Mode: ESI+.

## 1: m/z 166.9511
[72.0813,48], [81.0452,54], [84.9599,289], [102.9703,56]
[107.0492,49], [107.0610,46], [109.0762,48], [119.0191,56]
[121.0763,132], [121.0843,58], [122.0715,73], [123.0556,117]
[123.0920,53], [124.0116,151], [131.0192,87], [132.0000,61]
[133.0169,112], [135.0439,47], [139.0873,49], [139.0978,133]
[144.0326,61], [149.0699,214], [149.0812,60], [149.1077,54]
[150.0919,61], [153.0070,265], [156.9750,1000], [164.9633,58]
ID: No annotation. Eluted at 0.3 min.

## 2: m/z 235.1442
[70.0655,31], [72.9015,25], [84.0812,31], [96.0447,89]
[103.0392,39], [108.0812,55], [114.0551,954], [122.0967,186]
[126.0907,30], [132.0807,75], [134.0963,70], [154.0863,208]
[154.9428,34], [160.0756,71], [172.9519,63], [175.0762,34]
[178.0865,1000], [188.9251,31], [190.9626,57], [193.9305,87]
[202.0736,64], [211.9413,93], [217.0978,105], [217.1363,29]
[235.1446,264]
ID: Best ion formula, uncertain: C13H19N2O2+. (p = 0.77). Eluted at 0.9 min.
Assigned peaks: m/z 96.0447 C5H6NO+ | m/z 108.0812 C7H10N+ | m/z 114.0551 C5H8NO2+ | m/z 122.0967 C8H12N+ | m/z 132.0807 C9H10N+ | m/z 134.0963 C9H12N+ | m/z 154.0863 C8H12NO2+ (loss of C5H7N) | m/z 160.0756 C10H10NO+ (loss of C3H9NO) | m/z 178.0865 C10H12NO2+ (loss of C3H7N) | m/z 235.1446 precursor

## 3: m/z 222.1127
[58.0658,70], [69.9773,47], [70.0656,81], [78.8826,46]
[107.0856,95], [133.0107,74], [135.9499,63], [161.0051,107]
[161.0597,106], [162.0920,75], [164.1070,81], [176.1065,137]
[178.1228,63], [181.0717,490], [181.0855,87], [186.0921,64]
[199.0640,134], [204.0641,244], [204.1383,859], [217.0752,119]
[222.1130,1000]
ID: Best ion formula, uncertain: C12H16NO3+. Eluted at 0.8 min.

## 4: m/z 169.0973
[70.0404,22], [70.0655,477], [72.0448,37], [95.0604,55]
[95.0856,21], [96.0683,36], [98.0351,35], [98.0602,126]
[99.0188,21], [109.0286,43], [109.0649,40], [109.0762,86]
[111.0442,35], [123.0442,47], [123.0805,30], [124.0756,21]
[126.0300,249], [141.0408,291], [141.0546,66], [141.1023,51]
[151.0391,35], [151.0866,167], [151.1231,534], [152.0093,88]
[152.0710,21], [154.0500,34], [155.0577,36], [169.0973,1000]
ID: C8H13N2O2+; most likely C8H12N2O2 as [M+H]+. No structure assigned. Eluted at 0.5 min.

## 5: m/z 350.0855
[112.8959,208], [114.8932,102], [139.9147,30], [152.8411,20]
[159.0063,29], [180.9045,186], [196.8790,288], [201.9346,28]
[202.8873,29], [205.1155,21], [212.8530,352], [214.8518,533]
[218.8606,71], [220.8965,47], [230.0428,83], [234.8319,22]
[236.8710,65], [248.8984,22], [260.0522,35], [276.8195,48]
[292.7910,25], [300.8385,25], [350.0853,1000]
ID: Ion formula C11H21KNO9+; adduct and structure open. This ion alone may not settle the call. Much of the strong signal is not assigned to this ion. Eluted at 0.3 min.

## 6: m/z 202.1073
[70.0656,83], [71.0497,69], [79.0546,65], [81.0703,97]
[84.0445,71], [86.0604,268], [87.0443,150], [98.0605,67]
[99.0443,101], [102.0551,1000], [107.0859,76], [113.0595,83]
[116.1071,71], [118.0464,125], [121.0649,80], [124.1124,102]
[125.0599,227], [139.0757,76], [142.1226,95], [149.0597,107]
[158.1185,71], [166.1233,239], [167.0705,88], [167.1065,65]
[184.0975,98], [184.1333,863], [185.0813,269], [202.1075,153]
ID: [M+H]+ of C9H15NO4; best candidate, uncertain: 4-(4-oxopentanoylamino)butanoic acid, CC(=O)CCC(=O)NCCCC(=O)O. This scan alone may not settle the call. (p = 0.56). Eluted at 0.8 min.
Assigned peaks: m/z 70.0656 C4H8N+ | m/z 71.0497 C4H7O+ | m/z 79.0546 C6H7+ | m/z 81.0703 C6H9+ | m/z 84.0445 C4H6NO+ | m/z 86.0604 C4H8NO+ | m/z 87.0443 C4H7O2+ | m/z 98.0605 C5H8NO+ | m/z 99.0443 C5H7O2+ | m/z 102.0551 C4H8NO2+ | m/z 107.0859 C8H11+ (loss of CH5NO4) | m/z 113.0595 C6H9O2+ (loss of C3H7NO2) | m/z 116.1071 C6H14NO+ (loss of C3H2O3) | m/z 121.0649 C8H9O+ (loss of CH7NO3) | m/z 124.1124 C8H14N+ (loss of CH2O4) | m/z 125.0599 C7H9O2+ (loss of C2H7NO2) | m/z 139.0757 C8H11O2+ (loss of CH5NO2) | m/z 149.0597 C9H9O2+ (loss of 2 H2O + NH3) | m/z 158.1185 C8H16NO2+ (loss of CO2) | m/z 167.0705 C9H11O3+ (loss of H2O + NH3) | m/z 184.0975 C9H14NO3+ (loss of H2O) | m/z 185.0813 C9H13O4+ (loss of NH3) | m/z 202.1075 precursor
Possible structures for C9H15NO4 [M+H]+ (probability): 4-(4-oxopentanoylamino)butanoic acid, CC(=O)CCC(=O)NCCCC(=O)O (0.56) | something else (0.44)

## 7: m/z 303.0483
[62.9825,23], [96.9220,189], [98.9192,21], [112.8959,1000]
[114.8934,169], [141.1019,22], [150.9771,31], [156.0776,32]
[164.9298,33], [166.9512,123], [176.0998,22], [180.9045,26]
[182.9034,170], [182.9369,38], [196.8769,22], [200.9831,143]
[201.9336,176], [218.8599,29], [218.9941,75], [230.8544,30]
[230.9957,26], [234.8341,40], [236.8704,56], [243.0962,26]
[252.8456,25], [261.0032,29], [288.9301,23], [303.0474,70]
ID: Reads as inorganic or metal-containing ion. (p = 0.80). Eluted at 0.3 min.

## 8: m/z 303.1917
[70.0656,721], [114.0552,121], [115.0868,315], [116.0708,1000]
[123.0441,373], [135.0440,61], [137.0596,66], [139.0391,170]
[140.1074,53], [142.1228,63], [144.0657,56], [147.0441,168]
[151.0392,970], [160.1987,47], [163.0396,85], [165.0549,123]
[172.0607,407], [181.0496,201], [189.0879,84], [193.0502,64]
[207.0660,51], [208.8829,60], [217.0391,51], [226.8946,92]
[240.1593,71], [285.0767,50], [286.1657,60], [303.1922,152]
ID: Fragments with one fitting formula: 144.0657 C6H10NO3+, 142.1228 C8H16NO+, 140.1074 C8H14NO+, 139.0391 C7H7O3+, 123.0441 C7H7O2+, 116.0708 C5H10NO2+, 115.0868 C5H11N2O+, 114.0552 C5H8NO2+, 70.0656 C4H8N+. Often a marker: 70.0656 (proline immonium); isomers are possible. Eluted at 1.0 min.

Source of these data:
Organism: Homo sapiens
MS platform: Q Exactive
Time: day 22
Extract: methanol-water (4:1)
Material: saliva swab
Method: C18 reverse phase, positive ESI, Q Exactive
Treatment: bacteriophage therapy with antibiotics
Clinical group: Staphylococcus aureus device infection
Project: Bacteriophage
